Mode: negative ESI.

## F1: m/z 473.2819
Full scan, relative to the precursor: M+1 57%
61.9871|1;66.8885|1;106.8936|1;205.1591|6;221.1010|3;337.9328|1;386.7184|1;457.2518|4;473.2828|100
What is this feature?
The ion is C28H42O4P-. This scan alone may not settle the call. Observed at 6.3 min. Collision energy 35.

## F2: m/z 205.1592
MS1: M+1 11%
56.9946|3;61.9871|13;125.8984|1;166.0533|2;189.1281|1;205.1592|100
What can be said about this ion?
Ion formula probably C14H21O-. Observed at 6.3 min. Collision energy 35.

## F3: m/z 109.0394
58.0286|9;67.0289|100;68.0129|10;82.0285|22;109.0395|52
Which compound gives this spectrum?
Mass differences fit HCN to 82.0285, C2H2O to 67.0289. Formula: undetermined. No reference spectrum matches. Observed at 6.3 min. Collision energy 35.

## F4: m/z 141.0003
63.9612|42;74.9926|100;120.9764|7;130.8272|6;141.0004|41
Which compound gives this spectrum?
Reads as inorganic or metal-containing ion. This scan alone may not settle the call. Estimated probability 0.78. Observed at 6.3 min. Collision energy 35.

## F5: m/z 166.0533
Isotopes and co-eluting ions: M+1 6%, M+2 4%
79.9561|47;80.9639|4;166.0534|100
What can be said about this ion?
Reads as inorganic or metal-containing ion. This scan alone may not settle the call. Estimated probability 0.78. Observed at 6.4 min. Collision energy 35.

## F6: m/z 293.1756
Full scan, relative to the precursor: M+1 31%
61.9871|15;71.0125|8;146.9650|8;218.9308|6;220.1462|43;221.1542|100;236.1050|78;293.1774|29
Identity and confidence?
The ion is C17H25O4-. This scan alone may not settle the call. Observed at 6.4 min. Collision energy 35.

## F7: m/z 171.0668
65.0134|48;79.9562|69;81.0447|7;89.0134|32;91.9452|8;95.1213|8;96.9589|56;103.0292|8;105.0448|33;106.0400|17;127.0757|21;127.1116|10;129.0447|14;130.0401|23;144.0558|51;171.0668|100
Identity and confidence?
The ion is C9H7N4-. Possibly formed in the source. Observed at 6.5 min. Collision energy 35.

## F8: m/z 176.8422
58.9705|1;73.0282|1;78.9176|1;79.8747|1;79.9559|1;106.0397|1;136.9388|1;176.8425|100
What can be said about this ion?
Reads as inorganic or metal-containing ion. Estimated probability 0.65. Observed at 6.5 min. Collision energy 35.

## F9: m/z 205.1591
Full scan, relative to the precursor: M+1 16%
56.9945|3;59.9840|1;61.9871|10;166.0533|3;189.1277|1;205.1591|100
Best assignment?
Ion formula probably C14H21O-. Observed at 6.5 min. Collision energy 35.

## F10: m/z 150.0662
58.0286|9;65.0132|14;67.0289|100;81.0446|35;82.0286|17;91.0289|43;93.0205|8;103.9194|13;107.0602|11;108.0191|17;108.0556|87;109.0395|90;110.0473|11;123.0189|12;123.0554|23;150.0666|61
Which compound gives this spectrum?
Mass differences fit HCN to 123.0554, C2H2O to 108.0556, C3H6 to 108.0191, HNCO to 107.0602. Formula: undetermined. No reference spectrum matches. Observed at 6.5 min. Collision energy 35.

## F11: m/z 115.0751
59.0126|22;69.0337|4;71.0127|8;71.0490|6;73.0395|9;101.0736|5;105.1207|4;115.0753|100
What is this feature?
Mass differences fit C2H6O to 69.0337, C4H8 to 59.0126. Formula: undetermined. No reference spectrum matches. Observed at 6.5 min. Collision energy 35.

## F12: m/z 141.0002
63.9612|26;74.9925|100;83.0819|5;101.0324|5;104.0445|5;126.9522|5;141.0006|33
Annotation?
Reads as inorganic or metal-containing ion. This scan alone may not settle the call. Estimated probability 0.78. Observed at 6.6 min. Collision energy 35.

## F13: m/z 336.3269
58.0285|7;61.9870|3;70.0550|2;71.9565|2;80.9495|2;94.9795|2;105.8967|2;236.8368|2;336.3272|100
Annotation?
Ion formula probably C22H42NO-. This scan alone may not settle the call. Observed at 6.6 min. Collision energy 35.

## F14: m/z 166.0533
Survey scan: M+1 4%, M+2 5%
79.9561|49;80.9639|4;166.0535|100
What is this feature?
Reads as inorganic or metal-containing ion. This scan alone may not settle the call. Estimated probability 0.78. Observed at 6.6 min. Collision energy 35.

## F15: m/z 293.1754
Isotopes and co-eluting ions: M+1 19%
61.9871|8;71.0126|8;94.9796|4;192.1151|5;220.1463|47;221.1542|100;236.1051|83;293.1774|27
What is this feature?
The ion is C17H25O4-. This scan alone may not settle the call. Observed at 6.6 min. Collision energy 35.

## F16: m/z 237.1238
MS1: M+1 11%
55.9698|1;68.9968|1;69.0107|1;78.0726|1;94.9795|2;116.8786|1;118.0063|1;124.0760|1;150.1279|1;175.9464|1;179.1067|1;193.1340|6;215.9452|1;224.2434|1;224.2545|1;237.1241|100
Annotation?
The ion is C12H17N2O3-. This scan alone may not settle the call. Observed at 6.6 min. Collision energy 35.

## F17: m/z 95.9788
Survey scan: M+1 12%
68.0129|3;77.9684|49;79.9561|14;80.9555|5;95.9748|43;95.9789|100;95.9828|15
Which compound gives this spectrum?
Reads as inorganic or metal-containing ion. Estimated probability 0.80. Observed at 6.7 min. Collision energy 35.

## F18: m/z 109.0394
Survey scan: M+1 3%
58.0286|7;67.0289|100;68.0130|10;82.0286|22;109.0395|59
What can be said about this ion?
Mass differences fit HCN to 82.0286, C2H2O to 67.0289. Formula: undetermined. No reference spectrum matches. Observed at 6.7 min. Collision energy 35.

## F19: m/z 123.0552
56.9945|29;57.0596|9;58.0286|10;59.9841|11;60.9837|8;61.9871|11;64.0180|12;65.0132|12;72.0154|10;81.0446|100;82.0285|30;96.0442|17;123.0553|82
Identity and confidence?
Mass differences fit HCN to 96.0442, C2H2O to 81.0446. Formula: undetermined. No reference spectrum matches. Observed at 6.7 min. Collision energy 35.

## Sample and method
Mass spectrometer: Q Exactive
Sample metadata: material: marine particulate matter on filter; setting: Puget Sound seawater, 8 m depth, summer; time: 6 hours; treatment: 13C7,15N-labelled homarine; latitude and longitude as deposited: 48.15 N, 123.01 W; dose: 90 nM; method: HILIC negative mode DDA
Title: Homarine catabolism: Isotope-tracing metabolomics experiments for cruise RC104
